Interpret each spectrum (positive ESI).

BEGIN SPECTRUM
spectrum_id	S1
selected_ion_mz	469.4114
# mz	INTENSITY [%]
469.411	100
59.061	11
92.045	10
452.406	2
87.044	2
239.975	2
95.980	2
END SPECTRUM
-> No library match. No confident formula. Fragments with one fitting formula: 87.044 C4H7O2+, 59.061 C2H7N2+. Retention 1031 s.

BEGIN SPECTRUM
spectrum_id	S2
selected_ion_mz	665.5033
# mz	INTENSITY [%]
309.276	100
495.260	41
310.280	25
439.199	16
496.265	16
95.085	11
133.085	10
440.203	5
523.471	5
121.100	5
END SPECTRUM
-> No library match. No confident formula. Fragments with one fitting formula: 133.085 C6H13O3+, 95.085 C7H11+. Retention 1045 s.

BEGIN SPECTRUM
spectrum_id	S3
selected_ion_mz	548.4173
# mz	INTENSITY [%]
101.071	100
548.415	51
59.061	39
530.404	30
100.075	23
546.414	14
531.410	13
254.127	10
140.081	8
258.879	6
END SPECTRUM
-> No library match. Formula candidates: C35H54N3O2+ (60% of fragment height). If right, neutral C35H53N3O2, [M+H]+. Under C35H54N3O2+: fragment formulas: 254.127 C15H16N3O+, 140.081 C6H10N3O+, 101.071 C4H9N2O+, 100.075 C5H10NO+, 59.061 C2H7N2+. Retention 1047 s.

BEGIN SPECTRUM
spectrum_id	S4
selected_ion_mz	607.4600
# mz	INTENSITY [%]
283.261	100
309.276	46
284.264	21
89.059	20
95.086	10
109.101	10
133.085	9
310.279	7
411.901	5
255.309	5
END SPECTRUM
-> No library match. No confident formula. Fragments with one fitting formula: 109.101 C8H13+, 95.086 C7H11+, 89.059 C4H9O2+. Retention 1048 s.

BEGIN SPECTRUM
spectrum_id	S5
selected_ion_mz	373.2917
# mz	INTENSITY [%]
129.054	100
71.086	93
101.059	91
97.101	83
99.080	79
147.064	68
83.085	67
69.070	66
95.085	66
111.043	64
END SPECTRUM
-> Likely formula C21H40O5 ([M+H]+, ion C21H41O5+). Retention 1049 s.
Fragment ions: 69.070 = C5H9+ | 71.086 = C5H11+ | 83.085 = C6H11+ | 95.085 = C7H11+ | 97.101 = C7H13+ | 99.080 = C6H11O+ | 101.059 = C5H9O2+ | 111.043 = C6H7O2+ | 129.054 = C6H9O3+ | 147.064 = C6H11O4+

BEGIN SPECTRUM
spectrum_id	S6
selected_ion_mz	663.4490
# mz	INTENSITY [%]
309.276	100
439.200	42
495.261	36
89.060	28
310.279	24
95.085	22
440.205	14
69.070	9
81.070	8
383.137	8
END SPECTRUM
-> Likely formula C42H63O4P ([M+H]+, ion C42H64O4P+). Retention 1053 s.

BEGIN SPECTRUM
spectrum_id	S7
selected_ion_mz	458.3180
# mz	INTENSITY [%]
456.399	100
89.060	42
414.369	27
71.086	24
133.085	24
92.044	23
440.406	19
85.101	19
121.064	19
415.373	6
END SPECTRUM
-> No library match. No confident formula. Fragments with one fitting formula: 121.064 C8H9O+, 89.060 C4H9O2+, 85.101 C6H13+, 71.086 C5H11+. Retention 1054 s.

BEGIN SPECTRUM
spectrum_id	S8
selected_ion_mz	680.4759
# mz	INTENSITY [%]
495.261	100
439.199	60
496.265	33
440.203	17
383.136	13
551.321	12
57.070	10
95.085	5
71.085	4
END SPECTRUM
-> [M+NH4]+ of C42H63O4P; a weak lead is Tris(2,4-di-tert-butylphenyl)phosphate, CC(C)(C)c1ccc(OP(=O)(Oc2ccc(C(C)(C)C)cc2C(C)(C)C)Oc2ccc(C(C)(C)C)cc2C(C)(C)C)c(C(C)(C)C)c1 or something close to it. Retention 1057 s.
Ranked candidates for C42H63O4P [M+NH4]+: Tris(2,4-di-tert-butylphenyl)phosphate, CC(C)(C)c1ccc(OP(=O)(Oc2ccc(C(C)(C)C)cc2C(C)(C)C)Oc2ccc(C(C)(C)C)cc2C(C)(C)C)c(C(C)(C)C)c1 0.47 | tris(3,5-ditert-butylphenyl) phosphate, CC(C)(C)c1cc(OP(=O)(Oc2cc(C(C)(C)C)cc(C(C)(C)C)c2)Oc2cc(C(C)(C)C)cc(C(C)(C)C)c2)cc(C(C)(C)C)c1 0.03 | not listed 0.50
Fragment ions: 57.070 = C4H9+ | 71.085 = C5H11+ | 95.085 = C7H11+ | 439.199 = C26H32O4P+ | 495.261 = C30H40O4P+ (loss of C12H27N)

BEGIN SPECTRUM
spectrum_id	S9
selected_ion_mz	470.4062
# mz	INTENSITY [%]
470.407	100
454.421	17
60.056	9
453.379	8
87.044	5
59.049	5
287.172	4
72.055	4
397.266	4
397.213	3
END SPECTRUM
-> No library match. No confident formula. Losses from the precursor: NH3 to 453.379. Fragments with one fitting formula: 87.044 C4H7O2+, 59.049 C3H7O+. Retention 1059 s.

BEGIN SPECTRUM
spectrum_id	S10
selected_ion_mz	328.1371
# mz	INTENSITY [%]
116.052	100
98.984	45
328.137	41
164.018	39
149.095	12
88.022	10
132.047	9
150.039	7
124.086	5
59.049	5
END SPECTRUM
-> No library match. No confident formula. Fragments with one fitting formula: 124.086 C6H10N3+, 59.049 C3H7O+. Retention 1061 s.

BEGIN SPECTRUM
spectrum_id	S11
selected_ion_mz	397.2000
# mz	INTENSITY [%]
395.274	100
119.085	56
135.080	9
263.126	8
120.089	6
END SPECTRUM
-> Ion formula probably C24H29O5+. This scan alone may not settle the call. Some main peaks are unassigned, so the spectrum may be mixed. Retention 1068 s.

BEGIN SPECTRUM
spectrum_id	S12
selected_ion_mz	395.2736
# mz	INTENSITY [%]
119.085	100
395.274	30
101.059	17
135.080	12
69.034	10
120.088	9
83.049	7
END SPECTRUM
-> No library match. Formula candidates: C18H39N2O7+ (86% of fragment height). Fragments with one fitting formula: 135.080 C9H11O+, 119.085 C9H11+, 101.059 C5H9O2+, 83.049 C5H7O+, 69.034 C4H5O+. Retention 1068 s.

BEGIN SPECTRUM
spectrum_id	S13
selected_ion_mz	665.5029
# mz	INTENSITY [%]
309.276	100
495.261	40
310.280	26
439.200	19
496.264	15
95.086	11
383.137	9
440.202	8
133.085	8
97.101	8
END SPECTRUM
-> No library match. No confident formula. Fragments with one fitting formula: 97.101 C7H13+, 95.086 C7H11+. Retention 1070 s.

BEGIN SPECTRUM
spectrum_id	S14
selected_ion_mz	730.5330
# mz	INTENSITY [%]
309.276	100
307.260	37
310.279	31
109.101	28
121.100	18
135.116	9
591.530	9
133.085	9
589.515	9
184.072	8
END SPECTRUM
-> Ion formula probably C40H77NO8P+. Retention 1072 s.
Fragment ions: 109.101 = C8H13+ | 121.100 = C9H13+ | 135.116 = C10H15+ | 184.072 = C5H15NO4P+ | 307.260 = C20H35O2+ | 309.276 = C20H37O2+ | 589.515 = C38H69O4+ (loss of C2H8NO4P) | 591.530 = C38H71O4+ (loss of C2H6NO4P)

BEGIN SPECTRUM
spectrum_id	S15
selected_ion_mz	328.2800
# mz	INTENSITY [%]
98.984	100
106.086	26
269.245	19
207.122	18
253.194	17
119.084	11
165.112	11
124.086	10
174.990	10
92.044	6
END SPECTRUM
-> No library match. No confident formula. Fragments with one fitting formula: 124.086 C6H10N3+, 119.084 C9H11+, 106.086 C4H12NO2+. Retention 1072 s.

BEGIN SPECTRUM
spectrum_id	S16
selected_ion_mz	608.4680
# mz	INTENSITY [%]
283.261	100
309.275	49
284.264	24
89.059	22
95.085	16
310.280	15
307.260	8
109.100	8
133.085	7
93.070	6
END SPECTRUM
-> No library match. No confident formula. Fragments with one fitting formula: 133.085 C6H13O3+, 109.100 C8H13+, 95.085 C7H11+, 93.070 C7H9+, 89.059 C4H9O2+. Retention 1076 s.

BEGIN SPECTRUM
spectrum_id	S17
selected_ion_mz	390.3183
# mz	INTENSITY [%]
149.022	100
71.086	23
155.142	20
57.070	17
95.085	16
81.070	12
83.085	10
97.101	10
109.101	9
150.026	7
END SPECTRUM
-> Likely formula C21H40O5 ([M+NH4]+, ion C21H44NO5+). Retention 1077 s.

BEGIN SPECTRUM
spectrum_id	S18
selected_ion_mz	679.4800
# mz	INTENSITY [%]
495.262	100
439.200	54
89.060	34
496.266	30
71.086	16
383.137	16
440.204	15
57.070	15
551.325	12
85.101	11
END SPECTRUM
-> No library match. No confident formula. Fragments with one fitting formula: 89.060 C4H9O2+, 85.101 C6H13+, 71.086 C5H11+, 57.070 C4H9+. Retention 1078 s.

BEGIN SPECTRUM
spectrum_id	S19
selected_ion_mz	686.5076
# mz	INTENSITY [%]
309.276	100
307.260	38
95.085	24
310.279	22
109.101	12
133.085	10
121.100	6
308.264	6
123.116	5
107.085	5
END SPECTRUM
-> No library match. Formula candidates: C38H73NO7P+ (85% of fragment height). If right, neutral C38H72NO7P, [M+H]+. Under C38H73NO7P+: main product ions: 309.276 C20H37O2+, 307.260 C20H35O2+, 123.116 C9H15+, 121.100 C9H13+, 109.101 C8H13+, 107.085 C8H11+, 95.085 C7H11+. Retention 1079 s.

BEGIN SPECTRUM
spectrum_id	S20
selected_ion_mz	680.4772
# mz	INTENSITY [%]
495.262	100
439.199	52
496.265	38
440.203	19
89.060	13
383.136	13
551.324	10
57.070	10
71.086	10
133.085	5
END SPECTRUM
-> [M+NH4]+ of C42H63O4P; a weak lead is Tris(2,4-di-tert-butylphenyl)phosphate, CC(C)(C)c1ccc(OP(=O)(Oc2ccc(C(C)(C)C)cc2C(C)(C)C)Oc2ccc(C(C)(C)C)cc2C(C)(C)C)c(C(C)(C)C)c1 or something close to it. Retention 1080 s.
Ranked candidates for C42H63O4P [M+NH4]+: Tris(2,4-di-tert-butylphenyl)phosphate, CC(C)(C)c1ccc(OP(=O)(Oc2ccc(C(C)(C)C)cc2C(C)(C)C)Oc2ccc(C(C)(C)C)cc2C(C)(C)C)c(C(C)(C)C)c1 0.46 | tris(3,5-ditert-butylphenyl) phosphate, CC(C)(C)c1cc(OP(=O)(Oc2cc(C(C)(C)C)cc(C(C)(C)C)c2)Oc2cc(C(C)(C)C)cc(C(C)(C)C)c2)cc(C(C)(C)C)c1 0.03 | not listed 0.51
Fragment ions: 57.070 = C4H9+ | 71.086 = C5H11+ | 439.199 = C26H32O4P+ | 495.262 = C30H40O4P+ (loss of C12H27N) | 551.324 = C34H48O4P+ (loss of C8H19N)

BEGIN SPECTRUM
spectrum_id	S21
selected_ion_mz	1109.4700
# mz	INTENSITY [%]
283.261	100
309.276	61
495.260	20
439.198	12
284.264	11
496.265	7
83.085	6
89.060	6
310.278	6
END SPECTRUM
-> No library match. No confident formula. Fragments with one fitting formula: 89.060 C4H9O2+, 83.085 C6H11+. Retention 1085 s.

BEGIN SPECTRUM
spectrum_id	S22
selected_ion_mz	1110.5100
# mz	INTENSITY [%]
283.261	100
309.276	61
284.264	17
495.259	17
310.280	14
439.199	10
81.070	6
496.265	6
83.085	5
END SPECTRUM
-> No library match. No confident formula. Fragments with one fitting formula: 83.085 C6H11+, 81.070 C6H9+. Retention 1089 s.

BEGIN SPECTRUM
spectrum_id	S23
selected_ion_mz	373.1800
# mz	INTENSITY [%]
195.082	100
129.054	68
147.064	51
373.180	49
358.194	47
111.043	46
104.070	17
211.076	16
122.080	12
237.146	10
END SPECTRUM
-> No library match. No confident formula. Fragments with one fitting formula: 122.080 C4H12NO3+, 111.043 C6H7O2+, 104.070 C4H10NO2+. Retention 1093 s.

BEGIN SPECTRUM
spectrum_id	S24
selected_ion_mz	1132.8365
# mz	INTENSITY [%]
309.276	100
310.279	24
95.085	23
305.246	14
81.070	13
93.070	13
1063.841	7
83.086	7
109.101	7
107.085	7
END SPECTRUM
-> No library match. No confident formula. Fragments with one fitting formula: 109.101 C8H13+, 107.085 C8H11+, 95.085 C7H11+, 93.070 C7H9+, 83.086 C6H11+, 81.070 C6H9+. Retention 1100 s.

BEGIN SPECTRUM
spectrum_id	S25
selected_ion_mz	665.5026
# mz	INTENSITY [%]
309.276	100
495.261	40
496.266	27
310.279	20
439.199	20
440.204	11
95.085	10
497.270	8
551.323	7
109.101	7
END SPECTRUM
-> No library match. No confident formula. Fragments with one fitting formula: 109.101 C8H13+, 95.085 C7H11+. Retention 1105 s.

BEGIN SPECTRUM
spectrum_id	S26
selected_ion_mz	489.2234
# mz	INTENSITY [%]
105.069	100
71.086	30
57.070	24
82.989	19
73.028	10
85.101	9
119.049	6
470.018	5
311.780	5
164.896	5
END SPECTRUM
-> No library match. No confident formula. Fragments with one fitting formula: 105.069 C8H9+, 85.101 C6H13+, 73.028 C3H5O2+, 71.086 C5H11+, 57.070 C4H9+. Retention 1109 s.

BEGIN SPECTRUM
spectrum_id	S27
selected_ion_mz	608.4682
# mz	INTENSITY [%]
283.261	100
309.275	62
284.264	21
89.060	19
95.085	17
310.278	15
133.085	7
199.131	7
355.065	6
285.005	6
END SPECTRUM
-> Ion formula probably C32H66NO9+. The call may need more than this one scan. Retention 1113 s.
Ranked candidates for C32H62O9 [M+NH4]+: CCCCCCCCC=CCCCCCCCC(=O)OCCOCCOCCOCCOCCOCCOCCO (in silico) 0.10 | not listed 0.90
Fragment ions: 95.085 = C7H11+ | 199.131 = C11H19O3+ | 283.261 = C18H35O2+

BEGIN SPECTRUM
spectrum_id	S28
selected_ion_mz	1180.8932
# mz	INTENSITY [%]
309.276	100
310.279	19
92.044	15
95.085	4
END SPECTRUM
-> Ion formula probably C64H126NO17+. Retention 1115 s.
Ranked candidates for C64H122O17 [M+NH4]+: CCCCCCCCC=CCCCCCCCC(=O)OCCOCCOCCOCCOCCOCCOCCOCCOCCOCCOCCOCCOCCOCCOC(=O)CCCCCCCC=CCCCCCCCC (in silico) 0.17 | not listed 0.83
Fragment ions: 95.085 = C7H11+ | 309.276 = C20H37O2+

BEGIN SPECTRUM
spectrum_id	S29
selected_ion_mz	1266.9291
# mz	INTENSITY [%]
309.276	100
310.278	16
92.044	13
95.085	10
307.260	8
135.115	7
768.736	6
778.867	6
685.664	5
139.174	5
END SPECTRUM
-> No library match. No confident formula. Fragments with one fitting formula: 135.115 C10H15+, 95.085 C7H11+. Retention 1123 s.

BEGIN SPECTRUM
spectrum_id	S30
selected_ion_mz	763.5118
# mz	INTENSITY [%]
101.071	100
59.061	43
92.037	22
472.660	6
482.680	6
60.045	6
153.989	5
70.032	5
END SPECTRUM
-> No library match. No confident formula. Fragments with one fitting formula: 101.071 C4H9N2O+, 60.045 C2H6NO+, 59.061 C2H7N2+. Retention 1124 s.

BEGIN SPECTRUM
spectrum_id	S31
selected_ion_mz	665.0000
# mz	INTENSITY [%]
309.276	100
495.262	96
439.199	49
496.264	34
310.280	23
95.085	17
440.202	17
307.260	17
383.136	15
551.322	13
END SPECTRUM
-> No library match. No confident formula. Fragments with one fitting formula: 95.085 C7H11+. Retention 1147 s.

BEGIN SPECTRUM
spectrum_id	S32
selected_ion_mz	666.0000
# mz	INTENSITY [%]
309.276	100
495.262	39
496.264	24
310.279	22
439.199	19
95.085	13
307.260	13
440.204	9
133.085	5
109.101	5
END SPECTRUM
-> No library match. No confident formula. Fragments with one fitting formula: 109.101 C8H13+, 95.085 C7H11+. Retention 1151 s.

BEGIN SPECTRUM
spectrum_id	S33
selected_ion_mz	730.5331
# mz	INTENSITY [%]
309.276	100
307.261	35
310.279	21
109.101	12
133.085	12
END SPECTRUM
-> Ion formula probably C40H77NO8P+. Retention 1152 s.
Fragment ions: 109.101 = C8H13+ | 307.261 = C20H35O2+ | 309.276 = C20H37O2+

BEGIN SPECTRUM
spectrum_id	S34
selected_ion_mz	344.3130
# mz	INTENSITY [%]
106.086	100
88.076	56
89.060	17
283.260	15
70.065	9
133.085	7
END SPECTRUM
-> [M+H]+ of C20H41NO3; probably N,N-bis(2-hydroxyethyl)hexadecanamide, CCCCCCCCCCCCCCCC(=O)N(CCO)CCO or a near isomer. Retention 1154 s.
Ranked candidates for C20H41NO3 [M+H]+: N,N-bis(2-hydroxyethyl)hexadecanamide, CCCCCCCCCCCCCCCC(=O)N(CCO)CCO 0.77 | not listed 0.23
Fragment ions: 70.065 = C4H8N+ | 88.076 = C4H10NO+ | 106.086 = C4H12NO2+ | 283.260 = C18H35O2+ (loss of C2H7NO)

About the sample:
Source: Theonella swinhoei
Acquired on: Q Exactive
Study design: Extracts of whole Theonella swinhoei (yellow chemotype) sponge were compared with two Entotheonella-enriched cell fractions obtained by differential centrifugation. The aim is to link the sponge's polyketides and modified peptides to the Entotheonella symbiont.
Strain: yellow chemotype
Study: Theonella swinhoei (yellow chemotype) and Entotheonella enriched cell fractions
